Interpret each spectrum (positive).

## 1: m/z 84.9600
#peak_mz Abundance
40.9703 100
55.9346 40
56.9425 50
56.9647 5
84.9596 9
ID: Reads as inorganic or metal-containing ion.

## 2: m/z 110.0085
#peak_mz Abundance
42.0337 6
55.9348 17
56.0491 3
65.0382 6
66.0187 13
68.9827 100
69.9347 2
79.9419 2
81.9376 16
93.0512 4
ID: Reads as inorganic or metal-containing ion.

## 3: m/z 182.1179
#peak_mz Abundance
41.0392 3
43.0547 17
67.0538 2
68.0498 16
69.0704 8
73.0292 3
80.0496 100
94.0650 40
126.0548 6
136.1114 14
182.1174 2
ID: Tentatively 4-methyl-2-(1h-pyrrol-1-yl)pentanoic acid, CC(C)CC(C(=O)O)n1cccc1 (C10H15NO2, [M+H]+). Class: Carboxylic acids and derivatives.
Candidates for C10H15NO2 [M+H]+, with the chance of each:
- 4-methyl-2-(1h-pyrrol-1-yl)pentanoic acid, CC(C)CC(C(=O)O)n1cccc1 (70%)
- 3-methyl-2-(pyrrol-1-ylmethyl)butanoic acid, CC(C)C(Cn1cccc1)C(=O)O (3%)
- other (27%)
Peak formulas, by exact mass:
- 182.1174 = C10H16NO2+ (precursor)
- 136.1114 = C9H14N+ loss of CH2O2
- 126.0548 = C6H8NO2+ loss of C4H8
- 94.0650 = C6H8N+ loss of C4H8O2
- 80.0496 = C5H6N+
- 69.0704 = C5H9+
- 68.0498 = C4H6N+
- 43.0547 = C3H7+

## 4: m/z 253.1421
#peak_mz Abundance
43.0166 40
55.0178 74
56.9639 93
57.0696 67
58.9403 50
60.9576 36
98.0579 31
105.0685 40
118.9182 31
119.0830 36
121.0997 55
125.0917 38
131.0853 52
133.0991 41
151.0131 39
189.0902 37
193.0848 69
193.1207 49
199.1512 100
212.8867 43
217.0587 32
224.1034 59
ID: Neutral losses: C2H4O2 to 193.1207, C5H8O4 to 121.0997. By mass alone: 131.0853 C10H11+, 57.0696 C4H9+, 55.0178 C3H3O+.

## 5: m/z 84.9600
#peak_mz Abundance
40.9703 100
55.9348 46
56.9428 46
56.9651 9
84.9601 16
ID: Reads as inorganic or metal-containing ion.

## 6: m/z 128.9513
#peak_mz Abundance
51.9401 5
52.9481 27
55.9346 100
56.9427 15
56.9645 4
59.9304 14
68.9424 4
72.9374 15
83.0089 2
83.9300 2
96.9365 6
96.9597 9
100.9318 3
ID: Reads as inorganic or metal-containing ion.

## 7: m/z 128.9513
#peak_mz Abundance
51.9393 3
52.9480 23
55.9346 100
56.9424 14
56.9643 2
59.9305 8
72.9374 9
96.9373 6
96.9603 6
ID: Reads as inorganic or metal-containing ion.

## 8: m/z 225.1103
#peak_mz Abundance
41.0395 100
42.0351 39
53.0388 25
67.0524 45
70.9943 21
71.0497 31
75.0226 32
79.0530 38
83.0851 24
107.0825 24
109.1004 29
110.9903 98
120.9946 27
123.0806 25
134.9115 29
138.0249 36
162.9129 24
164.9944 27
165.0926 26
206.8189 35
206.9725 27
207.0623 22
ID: Neutral losses: C6H10O4 to 79.0530. By mass alone: 123.0806 C8H11O+, 109.1004 C8H13+, 83.0851 C6H11+, 71.0497 C4H7O+, 53.0388 C4H5+.

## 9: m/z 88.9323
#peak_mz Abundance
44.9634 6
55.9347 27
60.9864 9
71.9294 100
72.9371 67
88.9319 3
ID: Reads as inorganic or metal-containing ion.

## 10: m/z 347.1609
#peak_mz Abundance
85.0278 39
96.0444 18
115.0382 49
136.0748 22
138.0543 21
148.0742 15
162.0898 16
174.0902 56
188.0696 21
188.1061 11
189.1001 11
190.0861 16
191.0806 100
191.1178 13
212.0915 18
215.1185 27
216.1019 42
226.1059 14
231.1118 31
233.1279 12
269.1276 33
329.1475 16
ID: Ion formula probably C18H23N2O5+.
Peak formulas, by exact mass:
- 269.1276 = C16H17N2O2+ loss of C2H6O3
- 233.1279 = C13H17N2O2+
- 231.1118 = C13H15N2O2+
- 216.1019 = C13H14NO2+
- 215.1185 = C13H15N2O+
- 212.0915 = C10H14NO4+
- 191.1178 = C11H15N2O+
- 191.0806 = C10H11N2O2+
- 190.0861 = C11H12NO2+
- 188.1061 = C12H14NO+
- 188.0696 = C11H10NO2+
- 174.0902 = C11H12NO+
- 138.0543 = C7H8NO2+
- 136.0748 = C8H10NO+
- 115.0382 = C5H7O3+
- 96.0444 = C5H6NO+
- 85.0278 = C4H5O2+

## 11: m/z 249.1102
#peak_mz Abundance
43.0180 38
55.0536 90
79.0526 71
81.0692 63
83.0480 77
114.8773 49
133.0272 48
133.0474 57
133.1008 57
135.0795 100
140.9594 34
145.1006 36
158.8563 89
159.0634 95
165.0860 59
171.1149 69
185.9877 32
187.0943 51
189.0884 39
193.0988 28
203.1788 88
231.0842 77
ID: Ion formula probably C12H18NaO4+.

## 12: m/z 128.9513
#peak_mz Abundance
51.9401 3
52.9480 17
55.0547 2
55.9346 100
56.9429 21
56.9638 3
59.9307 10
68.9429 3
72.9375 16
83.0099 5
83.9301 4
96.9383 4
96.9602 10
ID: Reads as inorganic or metal-containing ion.

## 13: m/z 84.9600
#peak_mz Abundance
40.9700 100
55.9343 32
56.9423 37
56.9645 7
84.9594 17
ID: Reads as inorganic or metal-containing ion.

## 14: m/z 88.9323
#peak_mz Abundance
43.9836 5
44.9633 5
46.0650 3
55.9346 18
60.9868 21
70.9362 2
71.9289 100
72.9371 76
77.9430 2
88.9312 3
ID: Reads as inorganic or metal-containing ion.

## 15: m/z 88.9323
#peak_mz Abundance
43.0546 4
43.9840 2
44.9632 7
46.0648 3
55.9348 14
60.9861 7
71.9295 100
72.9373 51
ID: Reads as inorganic or metal-containing ion.

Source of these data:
Sample origin: Homo sapiens
Acquired on: 6545 Q-TOF LC/MS
Study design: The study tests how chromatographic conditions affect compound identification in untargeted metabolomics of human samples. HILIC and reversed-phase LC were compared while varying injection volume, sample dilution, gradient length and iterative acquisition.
Dose: 40 uL injection
Project: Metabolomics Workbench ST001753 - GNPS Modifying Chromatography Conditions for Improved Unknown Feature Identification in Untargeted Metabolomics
